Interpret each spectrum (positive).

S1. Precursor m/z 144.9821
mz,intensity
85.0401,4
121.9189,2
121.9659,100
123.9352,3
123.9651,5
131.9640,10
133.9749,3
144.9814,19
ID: Reads as inorganic or metal-containing ion. Eluted at 9.7 min.

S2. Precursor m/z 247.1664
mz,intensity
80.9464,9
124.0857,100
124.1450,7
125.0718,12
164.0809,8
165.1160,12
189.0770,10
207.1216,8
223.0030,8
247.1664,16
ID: Ion formula probably C12H19N6+. A better scan would help confirm this. Eluted at 9.7 min.
Assigned peaks: 247.1664 = C12H19N6+ precursor | 124.0857 = C6H10N3+

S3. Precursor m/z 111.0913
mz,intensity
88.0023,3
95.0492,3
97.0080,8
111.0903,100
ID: Ion formula probably C6H11N2+. Eluted at 9.9 min.

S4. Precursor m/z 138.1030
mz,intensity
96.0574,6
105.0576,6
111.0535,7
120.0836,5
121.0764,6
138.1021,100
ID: Ion C7H12N3+, likely [M+H]+ of C7H11N3; structure open. Eluted at 9.9 min.
Assigned peaks: 138.1021 = C7H12N3+ precursor | 121.0764 = C7H9N2+ loss of NH3 | 96.0574 = C4H6N3+ loss of C3H6
Possible structures for C7H11N3 [M+H]+ (probability): Isaxonine, CC(C)Nc1ncccn1, p=0.41 | 6-methanimidoylcyclohexa-1,5-diene-1,3-diamine, N=CC1=CCC(N)C=C1N, p=0.09 | 1-cyano-N-ethylidene-N'-propan-2-ylmethanimidamide, CC=NC(C#N)=NC(C)C, p=0.04 | none of these, p=0.46

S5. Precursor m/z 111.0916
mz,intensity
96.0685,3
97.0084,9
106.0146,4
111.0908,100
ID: Ion formula probably C6H11N2+. Eluted at 9.9 min.

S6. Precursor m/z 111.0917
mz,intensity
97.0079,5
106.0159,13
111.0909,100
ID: Ion formula probably C6H11N2+. A better scan would help confirm this. Eluted at 9.9 min.

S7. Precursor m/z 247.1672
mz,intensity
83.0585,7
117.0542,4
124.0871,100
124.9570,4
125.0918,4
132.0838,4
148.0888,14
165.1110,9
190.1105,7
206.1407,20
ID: Ion formula probably C12H19N6+. A better scan would help confirm this. Eluted at 9.9 min.
Assigned peaks: 206.1407 = C10H16N5+ loss of C2H3N | 190.1105 = C9H12N5+ loss of C3H7N | 124.0871 = C6H10N3+

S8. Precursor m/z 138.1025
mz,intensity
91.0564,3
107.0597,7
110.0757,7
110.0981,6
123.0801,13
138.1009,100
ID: Losses from the precursor: CH5N to 107.0597. Small ions: 110.0981 C7H12N+. Eluted at 9.9 min.

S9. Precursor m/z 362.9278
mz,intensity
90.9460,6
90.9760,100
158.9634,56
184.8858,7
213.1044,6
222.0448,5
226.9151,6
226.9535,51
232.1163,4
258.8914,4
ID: Reads as inorganic or metal-containing ion. Eluted at 10.0 min.

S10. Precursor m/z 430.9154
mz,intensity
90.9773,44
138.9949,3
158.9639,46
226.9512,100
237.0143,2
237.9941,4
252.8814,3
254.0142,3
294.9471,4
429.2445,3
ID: Reads as inorganic or metal-containing ion. Eluted at 10.0 min.

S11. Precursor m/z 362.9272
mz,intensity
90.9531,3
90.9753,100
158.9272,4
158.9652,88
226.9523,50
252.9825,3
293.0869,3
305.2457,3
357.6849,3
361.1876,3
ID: Reads as inorganic or metal-containing ion. Eluted at 10.0 min.

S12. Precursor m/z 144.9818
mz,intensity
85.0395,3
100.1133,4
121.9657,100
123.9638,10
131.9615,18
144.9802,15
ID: Reads as inorganic or metal-containing ion. Eluted at 10.0 min.

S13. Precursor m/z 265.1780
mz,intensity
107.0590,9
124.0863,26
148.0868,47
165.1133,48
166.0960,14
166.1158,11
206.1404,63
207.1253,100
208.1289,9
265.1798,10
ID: Ion formula probably C12H21N6O+. Another ion of the same compound would help confirm this. Eluted at 10.0 min.
Assigned peaks: 265.1798 = C12H21N6O+ precursor | 207.1253 = C10H15N4O+ loss of C2H6N2 | 206.1404 = C10H16N5+ loss of C2H5NO | 165.1133 = C8H13N4+ | 148.0868 = C8H10N3+ | 124.0863 = C6H10N3+ | 107.0590 = C6H7N2+

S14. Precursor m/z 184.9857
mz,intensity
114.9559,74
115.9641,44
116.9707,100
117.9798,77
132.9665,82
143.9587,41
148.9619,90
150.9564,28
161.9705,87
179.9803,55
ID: Reads as inorganic or metal-containing ion. Eluted at 10.0 min.

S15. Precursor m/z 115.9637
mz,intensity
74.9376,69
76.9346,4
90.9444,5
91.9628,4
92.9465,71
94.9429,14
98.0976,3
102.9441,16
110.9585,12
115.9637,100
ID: Reads as inorganic or metal-containing ion. Eluted at 10.0 min.

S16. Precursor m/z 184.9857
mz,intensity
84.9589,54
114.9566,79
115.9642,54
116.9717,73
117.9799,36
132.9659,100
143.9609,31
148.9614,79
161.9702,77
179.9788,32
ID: Reads as inorganic or metal-containing ion. Eluted at 10.1 min.

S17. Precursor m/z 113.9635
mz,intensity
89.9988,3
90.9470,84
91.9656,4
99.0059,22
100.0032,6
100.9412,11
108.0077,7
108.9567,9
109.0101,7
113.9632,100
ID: Reads as inorganic or metal-containing ion. Eluted at 10.1 min.

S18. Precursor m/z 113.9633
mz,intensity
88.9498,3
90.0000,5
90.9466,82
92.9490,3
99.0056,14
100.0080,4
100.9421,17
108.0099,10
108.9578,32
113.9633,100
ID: Reads as inorganic or metal-containing ion. Eluted at 10.1 min.

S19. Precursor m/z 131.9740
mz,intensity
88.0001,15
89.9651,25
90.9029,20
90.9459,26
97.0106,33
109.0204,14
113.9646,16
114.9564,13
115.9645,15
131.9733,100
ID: Reads as inorganic or metal-containing ion. A better scan would help confirm this. Eluted at 10.1 min.

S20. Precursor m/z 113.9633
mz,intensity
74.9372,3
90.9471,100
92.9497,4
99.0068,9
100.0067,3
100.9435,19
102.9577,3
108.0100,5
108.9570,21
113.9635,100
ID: Reads as inorganic or metal-containing ion. Eluted at 10.1 min.

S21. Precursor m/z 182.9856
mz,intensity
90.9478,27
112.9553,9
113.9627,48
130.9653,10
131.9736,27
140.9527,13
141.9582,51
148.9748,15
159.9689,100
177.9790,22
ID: Reads as inorganic or metal-containing ion. Eluted at 10.1 min.

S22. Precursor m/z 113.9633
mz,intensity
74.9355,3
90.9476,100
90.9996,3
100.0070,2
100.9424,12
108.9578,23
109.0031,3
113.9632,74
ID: Reads as inorganic or metal-containing ion. Eluted at 10.1 min.

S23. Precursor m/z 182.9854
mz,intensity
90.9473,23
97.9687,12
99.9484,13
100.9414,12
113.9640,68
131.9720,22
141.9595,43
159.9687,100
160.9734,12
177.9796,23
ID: Reads as inorganic or metal-containing ion. A better scan would help confirm this. Eluted at 10.1 min.

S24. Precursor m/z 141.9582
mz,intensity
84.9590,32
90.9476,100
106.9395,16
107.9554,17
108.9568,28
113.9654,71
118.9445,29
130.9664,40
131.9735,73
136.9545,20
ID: Reads as inorganic or metal-containing ion. Eluted at 10.1 min.

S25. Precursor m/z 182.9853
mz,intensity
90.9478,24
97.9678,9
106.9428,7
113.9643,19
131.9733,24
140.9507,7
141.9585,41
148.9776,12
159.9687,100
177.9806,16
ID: Reads as inorganic or metal-containing ion. Eluted at 10.1 min.

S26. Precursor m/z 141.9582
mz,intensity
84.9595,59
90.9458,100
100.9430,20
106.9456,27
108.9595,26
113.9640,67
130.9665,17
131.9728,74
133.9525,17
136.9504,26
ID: Reads as inorganic or metal-containing ion. A better scan would help confirm this. Eluted at 10.1 min.

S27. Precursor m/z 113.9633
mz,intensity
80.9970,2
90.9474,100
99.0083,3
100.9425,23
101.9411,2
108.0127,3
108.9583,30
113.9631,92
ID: Reads as inorganic or metal-containing ion. Eluted at 10.1 min.

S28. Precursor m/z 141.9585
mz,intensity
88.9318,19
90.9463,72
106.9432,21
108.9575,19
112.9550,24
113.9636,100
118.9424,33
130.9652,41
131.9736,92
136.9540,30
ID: Reads as inorganic or metal-containing ion. Eluted at 10.2 min.

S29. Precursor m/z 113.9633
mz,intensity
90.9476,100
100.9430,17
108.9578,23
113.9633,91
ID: Reads as inorganic or metal-containing ion. Eluted at 10.2 min.

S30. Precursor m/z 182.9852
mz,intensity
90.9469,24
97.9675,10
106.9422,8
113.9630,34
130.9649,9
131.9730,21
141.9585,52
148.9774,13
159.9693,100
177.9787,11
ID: Reads as inorganic or metal-containing ion. Eluted at 10.2 min.

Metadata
Organism: Escherichia coli
Mass spectrometer: maXis 4G
Preparation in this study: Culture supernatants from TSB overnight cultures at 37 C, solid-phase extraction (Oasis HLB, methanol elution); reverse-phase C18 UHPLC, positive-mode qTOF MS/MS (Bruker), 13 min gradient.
Material: culture supernatant
Extract: solid-phase extraction, methanol eluate
Medium: tryptic soy broth
Study: AMG Bloom Attack
